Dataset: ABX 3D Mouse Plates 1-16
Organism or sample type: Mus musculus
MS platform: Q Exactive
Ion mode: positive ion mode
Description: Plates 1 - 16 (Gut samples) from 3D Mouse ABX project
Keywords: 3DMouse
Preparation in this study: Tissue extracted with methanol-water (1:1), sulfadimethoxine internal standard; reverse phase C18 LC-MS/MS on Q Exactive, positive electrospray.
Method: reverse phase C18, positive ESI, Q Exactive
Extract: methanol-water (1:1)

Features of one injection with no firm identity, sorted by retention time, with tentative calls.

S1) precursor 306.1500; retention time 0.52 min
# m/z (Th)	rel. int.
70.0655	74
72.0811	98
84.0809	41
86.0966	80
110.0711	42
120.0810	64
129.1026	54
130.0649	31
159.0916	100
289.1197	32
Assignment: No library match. No formula scored well. By mass alone: 130.0649 C9H8N+, 120.0810 C8H10N+, 110.0711 C5H8N3+, 86.0966 C5H12N+, 84.0809 C5H10N+, 72.0811 C4H10N+, 70.0655 C4H8N+.

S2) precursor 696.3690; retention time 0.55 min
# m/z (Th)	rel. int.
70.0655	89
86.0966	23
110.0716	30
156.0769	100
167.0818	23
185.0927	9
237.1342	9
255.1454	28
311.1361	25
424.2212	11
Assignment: Ion formula probably C30H50N9O10+.
Peaks:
- 255.1454 = C11H19N4O3+
- 185.0927 = C8H13N2O3+
- 167.0818 = C8H11N2O2+
- 156.0769 = C6H10N3O2+
- 110.0716 = C5H8N3+
- 86.0966 = C5H12N+
- 70.0655 = C4H8N+

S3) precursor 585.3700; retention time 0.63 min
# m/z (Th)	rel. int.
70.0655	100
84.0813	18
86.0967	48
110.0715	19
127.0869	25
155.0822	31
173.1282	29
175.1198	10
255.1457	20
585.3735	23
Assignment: Likely formula C26H48N8O7 ([M+H]+, ion C26H49N8O7+). This scan alone may not settle the call.
Peaks:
- 585.3735 = C26H49N8O7+ (precursor)
- 255.1457 = C11H19N4O3+
- 175.1198 = C6H15N4O2+
- 173.1282 = C8H17N2O2+
- 155.0822 = C7H11N2O2+
- 127.0869 = C6H11N2O+
- 110.0715 = C5H8N3+
- 86.0967 = C5H12N+
- 84.0813 = C5H10N+
- 70.0655 = C4H8N+

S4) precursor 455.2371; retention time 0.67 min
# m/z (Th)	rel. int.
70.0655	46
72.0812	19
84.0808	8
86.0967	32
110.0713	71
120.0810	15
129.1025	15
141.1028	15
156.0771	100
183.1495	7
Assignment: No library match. No formula scored well. By mass alone: 156.0771 C6H10N3O2+, 141.1028 C7H13N2O+, 120.0810 C8H10N+, 110.0713 C5H8N3+, 86.0967 C5H12N+, 84.0808 C5H10N+, 72.0812 C4H10N+, 70.0655 C4H8N+.

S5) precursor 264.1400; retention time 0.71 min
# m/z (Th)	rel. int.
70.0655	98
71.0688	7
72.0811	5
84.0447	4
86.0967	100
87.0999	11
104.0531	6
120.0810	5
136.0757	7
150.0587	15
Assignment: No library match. No formula scored well. By mass alone: 136.0757 C8H10NO+, 86.0967 C5H12N+, 70.0655 C4H8N+.

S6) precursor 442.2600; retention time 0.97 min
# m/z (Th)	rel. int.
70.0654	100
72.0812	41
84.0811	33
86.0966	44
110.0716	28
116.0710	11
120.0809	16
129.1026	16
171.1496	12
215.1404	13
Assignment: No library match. No formula scored well. By mass alone: 171.1496 C9H19N2O+, 120.0809 C8H10N+, 116.0710 C5H10NO2+, 110.0716 C5H8N3+, 86.0966 C5H12N+, 84.0811 C5H10N+, 72.0812 C4H10N+, 70.0654 C4H8N+.

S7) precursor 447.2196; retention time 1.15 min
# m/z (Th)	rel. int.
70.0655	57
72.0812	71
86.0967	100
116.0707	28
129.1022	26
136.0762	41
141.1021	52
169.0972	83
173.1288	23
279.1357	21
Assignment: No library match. No formula scored well. By mass alone: 173.1288 C8H17N2O2+, 169.0972 C8H13N2O2+, 136.0762 C8H10NO+, 116.0707 C5H10NO2+, 86.0967 C5H12N+, 72.0812 C4H10N+, 70.0655 C4H8N+.

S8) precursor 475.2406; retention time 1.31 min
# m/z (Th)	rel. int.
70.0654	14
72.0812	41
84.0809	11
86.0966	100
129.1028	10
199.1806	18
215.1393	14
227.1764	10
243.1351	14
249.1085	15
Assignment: Likely formula C20H34N4O9 ([M+H]+, ion C20H35N4O9+). Likely class: Polypeptides.
Peaks:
- 249.1085 = C9H17N2O6+
- 243.1351 = C11H19N2O4+
- 227.1764 = C12H23N2O2+
- 215.1393 = C10H19N2O3+
- 199.1806 = C11H23N2O+
- 86.0966 = C5H12N+
- 84.0809 = C5H10N+
- 72.0812 = C4H10N+
- 70.0654 = C4H8N+

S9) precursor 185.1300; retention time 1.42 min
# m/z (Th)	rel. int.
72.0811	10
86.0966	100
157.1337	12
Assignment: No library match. No formula scored well. By mass alone: 157.1337 C8H17N2O+, 86.0966 C5H12N+, 72.0811 C4H10N+.

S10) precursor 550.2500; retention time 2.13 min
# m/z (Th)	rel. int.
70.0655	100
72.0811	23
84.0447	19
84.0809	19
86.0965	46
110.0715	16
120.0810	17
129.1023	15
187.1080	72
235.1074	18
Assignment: Likely formula C25H35N5O9 ([M+H]+, ion C25H36N5O9+). Likely class: Polypeptides.
Peaks:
- 235.1074 = C12H15N2O3+
- 187.1080 = C8H15N2O3+
- 120.0810 = C8H10N+
- 110.0715 = C5H8N3+
- 86.0965 = C5H12N+
- 84.0809 = C5H10N+
- 84.0447 = C4H6NO+
- 72.0811 = C4H10N+
- 70.0655 = C4H8N+
Chance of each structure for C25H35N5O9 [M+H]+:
- CC(NC(=O)C1CCCN1C(=O)C(NC(=O)C(Cc1ccccc1)NC(=O)C(N)CC(=O)O)C(C)O)C(=O)O (in silico), p=0.19
- something else, p=0.81

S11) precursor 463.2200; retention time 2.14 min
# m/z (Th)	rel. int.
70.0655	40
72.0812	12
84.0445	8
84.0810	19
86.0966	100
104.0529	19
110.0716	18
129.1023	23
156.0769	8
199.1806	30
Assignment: Ion formula probably C22H31N4O7+. This ion alone may not settle the call.
Peaks:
- 199.1806 = C11H23N2O+
- 156.0769 = C6H10N3O2+
- 110.0716 = C5H8N3+
- 86.0966 = C5H12N+
- 84.0810 = C5H10N+
- 84.0445 = C4H6NO+
- 72.0812 = C4H10N+
- 70.0655 = C4H8N+

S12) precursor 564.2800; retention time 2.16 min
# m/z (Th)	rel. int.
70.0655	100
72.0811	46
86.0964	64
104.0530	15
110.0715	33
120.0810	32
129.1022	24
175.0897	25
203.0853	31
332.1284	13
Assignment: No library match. No formula scored well. By mass alone: 120.0810 C8H10N+, 110.0715 C5H8N3+, 86.0964 C5H12N+, 72.0811 C4H10N+, 70.0655 C4H8N+.

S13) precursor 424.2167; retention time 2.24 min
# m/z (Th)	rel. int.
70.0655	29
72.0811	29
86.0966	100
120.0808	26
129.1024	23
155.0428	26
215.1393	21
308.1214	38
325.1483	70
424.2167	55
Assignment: Ion formula probably C17H31N5NaO6+.
Peaks:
- 424.2167 = C17H31N5NaO6+ (precursor)
- 325.1483 = C12H22N4NaO5+ (loss of C5H9NO)
- 308.1214 = C12H19N3NaO5+
- 215.1393 = C10H19N2O3+
- 155.0428 = C4H8N2NaO3+
- 120.0808 = C8H10N+
- 86.0966 = C5H12N+
- 72.0811 = C4H10N+
- 70.0655 = C4H8N+

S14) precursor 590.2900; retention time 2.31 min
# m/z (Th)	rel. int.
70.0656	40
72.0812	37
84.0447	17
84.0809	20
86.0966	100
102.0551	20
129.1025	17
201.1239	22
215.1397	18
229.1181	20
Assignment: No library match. No formula scored well. By mass alone: 102.0551 C4H8NO2+, 86.0966 C5H12N+, 84.0809 C5H10N+, 84.0447 C4H6NO+, 72.0812 C4H10N+, 70.0656 C4H8N+.

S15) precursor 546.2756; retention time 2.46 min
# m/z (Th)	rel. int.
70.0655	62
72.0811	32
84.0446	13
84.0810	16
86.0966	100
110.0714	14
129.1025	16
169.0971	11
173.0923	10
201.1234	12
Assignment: Ion formula probably C23H40N5O10+.
Peaks:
- 201.1234 = C9H17N2O3+
- 173.0923 = C7H13N2O3+
- 169.0971 = C8H13N2O2+
- 110.0714 = C5H8N3+
- 86.0966 = C5H12N+
- 84.0810 = C5H10N+
- 84.0446 = C4H6NO+
- 72.0811 = C4H10N+
- 70.0655 = C4H8N+

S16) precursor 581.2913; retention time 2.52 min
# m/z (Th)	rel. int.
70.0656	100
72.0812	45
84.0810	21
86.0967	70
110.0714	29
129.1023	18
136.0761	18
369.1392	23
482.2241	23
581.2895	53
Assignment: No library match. No formula scored well. By mass alone: 136.0761 C8H10NO+, 110.0714 C5H8N3+, 86.0967 C5H12N+, 84.0810 C5H10N+, 72.0812 C4H10N+, 70.0656 C4H8N+.

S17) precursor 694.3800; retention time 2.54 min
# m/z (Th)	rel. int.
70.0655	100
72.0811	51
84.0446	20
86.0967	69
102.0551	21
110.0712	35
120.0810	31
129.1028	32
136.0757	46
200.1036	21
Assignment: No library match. No formula scored well. By mass alone: 136.0757 C8H10NO+, 120.0810 C8H10N+, 110.0712 C5H8N3+, 102.0551 C4H8NO2+, 86.0967 C5H12N+, 84.0446 C4H6NO+, 72.0811 C4H10N+, 70.0655 C4H8N+.

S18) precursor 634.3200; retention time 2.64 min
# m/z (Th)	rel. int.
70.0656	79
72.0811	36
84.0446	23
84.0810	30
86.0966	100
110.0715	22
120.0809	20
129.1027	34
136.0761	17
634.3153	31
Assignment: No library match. No formula scored well. By mass alone: 136.0761 C8H10NO+, 120.0809 C8H10N+, 110.0715 C5H8N3+, 86.0966 C5H12N+, 84.0810 C5H10N+, 84.0446 C4H6NO+, 72.0811 C4H10N+, 70.0656 C4H8N+.

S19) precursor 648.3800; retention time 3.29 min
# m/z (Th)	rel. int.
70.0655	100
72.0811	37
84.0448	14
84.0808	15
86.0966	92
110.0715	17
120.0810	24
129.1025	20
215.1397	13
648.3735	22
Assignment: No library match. Ranked ion formulas (unconfirmed): C41H50N3O4+, score 0.10. By mass alone: 120.0810 C8H10N+, 110.0715 C5H8N3+, 86.0966 C5H12N+, 84.0808 C5H10N+, 84.0448 C4H6NO+, 72.0811 C4H10N+, 70.0655 C4H8N+.

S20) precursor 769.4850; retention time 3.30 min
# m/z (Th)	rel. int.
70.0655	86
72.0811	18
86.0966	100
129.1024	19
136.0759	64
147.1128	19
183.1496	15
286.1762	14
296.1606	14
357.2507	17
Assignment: Ion formula probably C36H65N8O10+. This ion alone may not settle the call.
Peaks:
- 296.1606 = C14H22N3O4+
- 286.1762 = C13H24N3O4+
- 183.1496 = C10H19N2O+
- 147.1128 = C6H15N2O2+
- 136.0759 = C8H10NO+
- 86.0966 = C5H12N+
- 72.0811 = C4H10N+
- 70.0655 = C4H8N+

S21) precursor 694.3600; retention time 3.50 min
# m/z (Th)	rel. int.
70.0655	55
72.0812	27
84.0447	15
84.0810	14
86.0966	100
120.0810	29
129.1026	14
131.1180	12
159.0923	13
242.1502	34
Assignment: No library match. No formula scored well. By mass alone: 159.0923 C10H11N2+, 131.1180 C6H15N2O+, 120.0810 C8H10N+, 86.0966 C5H12N+, 84.0810 C5H10N+, 84.0447 C4H6NO+, 72.0812 C4H10N+, 70.0655 C4H8N+.

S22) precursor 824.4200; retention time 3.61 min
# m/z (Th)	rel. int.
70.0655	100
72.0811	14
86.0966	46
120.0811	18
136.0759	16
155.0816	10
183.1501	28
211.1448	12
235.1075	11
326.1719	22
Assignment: Ion formula probably C41H58N7O11+.
Peaks:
- 235.1075 = C12H15N2O3+
- 211.1448 = C11H19N2O2+
- 183.1501 = C10H19N2O+
- 155.0816 = C7H11N2O2+
- 136.0759 = C8H10NO+
- 120.0811 = C8H10N+
- 86.0966 = C5H12N+
- 72.0811 = C4H10N+
- 70.0655 = C4H8N+

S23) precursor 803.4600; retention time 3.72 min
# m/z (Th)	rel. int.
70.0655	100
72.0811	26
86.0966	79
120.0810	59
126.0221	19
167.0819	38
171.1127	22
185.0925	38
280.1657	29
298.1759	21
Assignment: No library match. No formula scored well. By mass alone: 167.0819 C8H11N2O2+, 120.0810 C8H10N+, 86.0966 C5H12N+, 72.0811 C4H10N+, 70.0655 C4H8N+.

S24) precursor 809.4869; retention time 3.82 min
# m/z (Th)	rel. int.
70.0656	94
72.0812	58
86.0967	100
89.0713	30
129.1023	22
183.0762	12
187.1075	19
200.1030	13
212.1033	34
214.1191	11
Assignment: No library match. No formula scored well. By mass alone: 89.0713 C3H9N2O+, 86.0967 C5H12N+, 72.0812 C4H10N+, 70.0656 C4H8N+.

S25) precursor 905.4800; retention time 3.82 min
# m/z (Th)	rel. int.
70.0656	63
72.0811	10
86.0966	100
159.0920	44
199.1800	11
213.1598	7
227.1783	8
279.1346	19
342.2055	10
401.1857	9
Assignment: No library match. No formula scored well. By mass alone: 159.0920 C10H11N2+, 86.0966 C5H12N+, 72.0811 C4H10N+, 70.0656 C4H8N+.

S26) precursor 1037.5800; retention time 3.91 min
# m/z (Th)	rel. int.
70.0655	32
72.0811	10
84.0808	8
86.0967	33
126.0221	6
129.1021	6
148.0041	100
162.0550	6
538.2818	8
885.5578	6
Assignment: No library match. No formula scored well. By mass alone: 86.0967 C5H12N+, 84.0808 C5H10N+, 72.0811 C4H10N+, 70.0655 C4H8N+.

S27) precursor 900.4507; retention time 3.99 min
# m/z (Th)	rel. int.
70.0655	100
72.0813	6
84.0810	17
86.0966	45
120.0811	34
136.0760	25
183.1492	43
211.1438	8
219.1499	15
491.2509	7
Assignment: Likely formula C47H61N7O11 ([M+H]+, ion C47H62N7O11+).
Peaks:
- 219.1499 = C13H19N2O+
- 211.1438 = C11H19N2O2+
- 183.1492 = C10H19N2O+
- 136.0760 = C8H10NO+
- 120.0811 = C8H10N+
- 86.0966 = C5H12N+
- 84.0810 = C5H10N+
- 72.0813 = C4H10N+
- 70.0655 = C4H8N+

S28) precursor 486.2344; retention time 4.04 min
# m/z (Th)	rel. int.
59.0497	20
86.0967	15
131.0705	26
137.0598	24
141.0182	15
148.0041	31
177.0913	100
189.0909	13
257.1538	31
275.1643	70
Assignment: Likely formula C23H32O10 ([M+NH4]+, ion C23H36NO10+). This scan alone may not settle the call.
Peaks:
- 275.1643 = C17H23O3+
- 257.1538 = C17H21O2+
- 189.0909 = C12H13O2+
- 177.0913 = C11H13O2+
- 141.0182 = C6H5O4+
- 137.0598 = C8H9O2+
- 131.0705 = C6H11O3+
- 59.0497 = C3H7O+

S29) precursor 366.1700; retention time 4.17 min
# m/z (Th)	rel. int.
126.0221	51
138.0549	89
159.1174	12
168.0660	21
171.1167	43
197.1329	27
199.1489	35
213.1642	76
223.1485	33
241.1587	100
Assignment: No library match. No formula scored well. By mass alone: 171.1167 C13H15+, 168.0660 C8H10NO3+, 159.1174 C12H15+, 138.0549 C7H8NO2+.

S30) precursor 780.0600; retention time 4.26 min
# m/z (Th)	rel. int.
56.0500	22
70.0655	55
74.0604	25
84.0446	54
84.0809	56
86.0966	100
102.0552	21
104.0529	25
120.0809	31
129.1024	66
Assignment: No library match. No formula scored well. By mass alone: 120.0809 C8H10N+, 102.0552 C4H8NO2+, 86.0966 C5H12N+, 84.0809 C5H10N+, 84.0446 C4H6NO+, 74.0604 C3H8NO+, 70.0655 C4H8N+, 56.0500 C3H6N+.
